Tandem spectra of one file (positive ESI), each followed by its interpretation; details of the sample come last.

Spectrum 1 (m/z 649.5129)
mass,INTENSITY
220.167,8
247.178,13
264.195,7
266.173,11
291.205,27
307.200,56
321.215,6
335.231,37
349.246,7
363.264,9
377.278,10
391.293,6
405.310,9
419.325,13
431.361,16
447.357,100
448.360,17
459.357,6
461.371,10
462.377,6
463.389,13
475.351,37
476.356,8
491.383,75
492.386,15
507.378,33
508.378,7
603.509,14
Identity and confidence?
Precursor loses CH2O2 to 603.509. Formula: undetermined. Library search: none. Eluted at 401 s.

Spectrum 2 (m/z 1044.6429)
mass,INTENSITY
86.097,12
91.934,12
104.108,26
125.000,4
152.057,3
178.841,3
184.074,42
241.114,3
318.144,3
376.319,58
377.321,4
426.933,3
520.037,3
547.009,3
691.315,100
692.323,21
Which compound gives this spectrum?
Fragments with one fitting formula: 104.108 C5H14NO+, 86.097 C5H12N+. Often a marker: 104.108 (choline); isomers are possible. Formula: undetermined. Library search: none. Eluted at 297 s.

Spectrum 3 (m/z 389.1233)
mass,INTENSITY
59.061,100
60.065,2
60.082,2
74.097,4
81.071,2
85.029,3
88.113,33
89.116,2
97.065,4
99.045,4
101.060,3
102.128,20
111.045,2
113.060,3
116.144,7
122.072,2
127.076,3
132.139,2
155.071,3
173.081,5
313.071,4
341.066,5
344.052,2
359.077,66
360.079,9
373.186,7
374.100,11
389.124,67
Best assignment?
Likely formula C20H20O8 ([M+H]+, ion C20H21O8+). Some main peaks are unassigned, so the spectrum may be mixed. Eluted at 112 s.

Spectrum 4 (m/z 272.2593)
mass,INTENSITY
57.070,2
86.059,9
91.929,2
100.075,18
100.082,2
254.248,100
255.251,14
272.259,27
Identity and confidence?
Likely formula C16H33NO2 ([M+H]+, ion C16H34NO2+). Confidence 0.81. Eluted at 165 s.
Ranked candidates for C16H33NO2 [M+H]+: CCCCCCCCCCCCN1CCOC(O)C1 (in silico) 11% | none of these 89%

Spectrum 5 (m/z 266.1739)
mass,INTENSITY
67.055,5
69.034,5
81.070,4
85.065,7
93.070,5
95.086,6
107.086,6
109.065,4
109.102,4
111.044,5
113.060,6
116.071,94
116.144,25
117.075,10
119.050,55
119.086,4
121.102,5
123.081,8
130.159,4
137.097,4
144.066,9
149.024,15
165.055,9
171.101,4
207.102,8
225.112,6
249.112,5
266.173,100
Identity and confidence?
Tentative composition C13H25NNaO3+. Another ion of the same compound would help confirm this. Confidence 0.65. Eluted at 113 s.

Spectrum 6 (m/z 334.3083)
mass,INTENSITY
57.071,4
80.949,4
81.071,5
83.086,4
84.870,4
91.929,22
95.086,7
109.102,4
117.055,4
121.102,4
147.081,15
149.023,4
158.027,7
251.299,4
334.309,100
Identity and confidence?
Fragments with one fitting formula: 121.102 C9H13+, 117.055 C5H9O3+, 95.086 C7H11+, 83.086 C6H11+, 81.071 C6H9+. Formula: undetermined. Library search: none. Eluted at 316 s.

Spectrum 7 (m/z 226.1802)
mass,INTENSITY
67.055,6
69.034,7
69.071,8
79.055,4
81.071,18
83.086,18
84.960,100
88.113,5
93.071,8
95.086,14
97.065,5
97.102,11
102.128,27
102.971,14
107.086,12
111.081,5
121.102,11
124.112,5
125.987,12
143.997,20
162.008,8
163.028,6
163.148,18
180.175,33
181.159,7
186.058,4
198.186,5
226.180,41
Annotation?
Precursor loses CH2O2 to 180.175. Tentative composition C13H24NO2+. Another ion of the same compound would help confirm this. Confidence 0.87. Eluted at 111 s.

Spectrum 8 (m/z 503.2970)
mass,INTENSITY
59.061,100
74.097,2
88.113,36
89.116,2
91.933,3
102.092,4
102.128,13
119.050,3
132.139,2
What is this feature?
Fragments with one fitting formula: 102.128 C6H16N+, 88.113 C5H14N+, 59.061 C2H7N2+. Formula candidates: C24H43N2O9+, score 0.18. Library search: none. Eluted at 114 s.

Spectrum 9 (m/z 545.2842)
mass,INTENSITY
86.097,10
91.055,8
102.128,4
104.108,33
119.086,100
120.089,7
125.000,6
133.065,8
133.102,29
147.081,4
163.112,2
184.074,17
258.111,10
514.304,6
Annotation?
Fragments with one fitting formula: 133.102 C10H13+, 119.086 C9H11+, 104.108 C5H14NO+, 91.055 C7H7+, 86.097 C5H12N+. Often a marker: 104.108 (choline); isomers are possible. Formula: undetermined. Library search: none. Eluted at 263 s.

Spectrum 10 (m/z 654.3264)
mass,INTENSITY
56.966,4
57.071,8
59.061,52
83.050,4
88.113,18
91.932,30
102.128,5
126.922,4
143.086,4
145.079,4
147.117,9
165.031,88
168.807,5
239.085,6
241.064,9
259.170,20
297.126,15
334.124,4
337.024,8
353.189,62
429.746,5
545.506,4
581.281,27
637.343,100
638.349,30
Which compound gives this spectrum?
Fragments with one fitting formula: 147.117 C11H15+, 88.113 C5H14N+, 59.061 C2H7N2+, 57.071 C4H9+. Formula: undetermined. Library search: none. Eluted at 307 s.

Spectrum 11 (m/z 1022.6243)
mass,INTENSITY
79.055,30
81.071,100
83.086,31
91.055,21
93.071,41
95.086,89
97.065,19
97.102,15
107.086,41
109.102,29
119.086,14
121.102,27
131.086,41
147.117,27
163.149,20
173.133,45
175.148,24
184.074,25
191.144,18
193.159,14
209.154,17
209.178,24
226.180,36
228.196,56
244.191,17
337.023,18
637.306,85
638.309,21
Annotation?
Fragments with one fitting formula: 131.086 C10H11+, 107.086 C8H11+, 95.086 C7H11+, 93.071 C7H9+, 81.071 C6H9+. Formula: undetermined. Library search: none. Eluted at 320 s.

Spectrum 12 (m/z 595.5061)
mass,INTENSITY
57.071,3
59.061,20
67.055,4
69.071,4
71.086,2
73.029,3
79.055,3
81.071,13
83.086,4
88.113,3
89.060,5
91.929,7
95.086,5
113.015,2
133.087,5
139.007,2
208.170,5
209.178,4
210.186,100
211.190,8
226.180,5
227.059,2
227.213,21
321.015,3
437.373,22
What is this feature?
Fragments with one fitting formula: 95.086 C7H11+, 89.060 C4H9O2+, 81.071 C6H9+, 59.061 C2H7N2+. Formula candidates: C35H67N2O5+, score 0.17. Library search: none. Eluted at 381 s.

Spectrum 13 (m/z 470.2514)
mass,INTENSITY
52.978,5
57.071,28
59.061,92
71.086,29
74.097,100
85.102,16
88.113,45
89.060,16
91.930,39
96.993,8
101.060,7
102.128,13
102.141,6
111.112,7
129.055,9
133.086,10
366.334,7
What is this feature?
Fragments with one fitting formula: 88.113 C5H14N+, 74.097 C4H12N+, 71.086 C5H11+, 59.061 C2H7N2+, 57.071 C4H9+. Formula: undetermined. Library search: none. Eluted at 222 s.

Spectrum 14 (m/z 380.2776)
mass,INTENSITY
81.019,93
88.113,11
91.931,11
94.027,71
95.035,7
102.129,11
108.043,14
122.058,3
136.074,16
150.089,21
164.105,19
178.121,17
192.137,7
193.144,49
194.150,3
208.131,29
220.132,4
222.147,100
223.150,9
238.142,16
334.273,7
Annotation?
Fragments with one fitting formula: 102.129 C6H16N+, 95.035 C3H3N4+, 88.113 C5H14N+. Formula: undetermined. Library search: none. Eluted at 277 s.

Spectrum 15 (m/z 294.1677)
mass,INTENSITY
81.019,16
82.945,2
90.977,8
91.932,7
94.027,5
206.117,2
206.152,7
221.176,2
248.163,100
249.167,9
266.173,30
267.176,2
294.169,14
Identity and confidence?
Precursor loses CO to 266.173, CH2O2 to 248.163. Tentative composition C14H25NNaO4+. Confidence 0.53. Eluted at 337 s.

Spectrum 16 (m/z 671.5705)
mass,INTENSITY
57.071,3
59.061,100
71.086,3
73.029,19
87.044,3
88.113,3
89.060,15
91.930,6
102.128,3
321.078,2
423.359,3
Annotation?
Fragments with one fitting formula: 89.060 C4H9O2+, 73.029 C3H5O2+, 59.061 C2H7N2+. Formula: undetermined. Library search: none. Eluted at 360 s.

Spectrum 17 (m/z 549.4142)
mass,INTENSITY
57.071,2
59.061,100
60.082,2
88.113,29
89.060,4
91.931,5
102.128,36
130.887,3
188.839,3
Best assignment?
Tentative composition C28H57N2O8+. Another ion of the same compound would help confirm this. Confidence 0.74. Eluted at 359 s.

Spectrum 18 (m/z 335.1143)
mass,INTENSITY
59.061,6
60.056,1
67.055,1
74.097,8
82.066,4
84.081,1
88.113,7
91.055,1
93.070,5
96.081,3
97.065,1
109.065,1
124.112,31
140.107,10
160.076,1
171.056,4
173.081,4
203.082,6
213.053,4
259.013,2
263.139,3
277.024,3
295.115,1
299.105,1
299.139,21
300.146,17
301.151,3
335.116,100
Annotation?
Precursor loses HCl to 299.139. Fragments with one fitting formula: 124.112 C8H14N+, 93.070 C7H9+, 88.113 C5H14N+, 74.097 C4H12N+, 59.061 C2H7N2+. Formula: undetermined. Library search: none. Eluted at 103 s.

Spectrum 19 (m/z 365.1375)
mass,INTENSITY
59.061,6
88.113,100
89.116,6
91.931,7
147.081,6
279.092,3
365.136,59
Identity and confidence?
Fragments with one fitting formula: 88.113 C5H14N+, 59.061 C2H7N2+. Formula candidates: C14H25N2O7S+, score 0.15. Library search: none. Eluted at 158 s.

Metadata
Organism or sample type: Homo sapiens
Mass spectrometer: Q-Exactive
Preparation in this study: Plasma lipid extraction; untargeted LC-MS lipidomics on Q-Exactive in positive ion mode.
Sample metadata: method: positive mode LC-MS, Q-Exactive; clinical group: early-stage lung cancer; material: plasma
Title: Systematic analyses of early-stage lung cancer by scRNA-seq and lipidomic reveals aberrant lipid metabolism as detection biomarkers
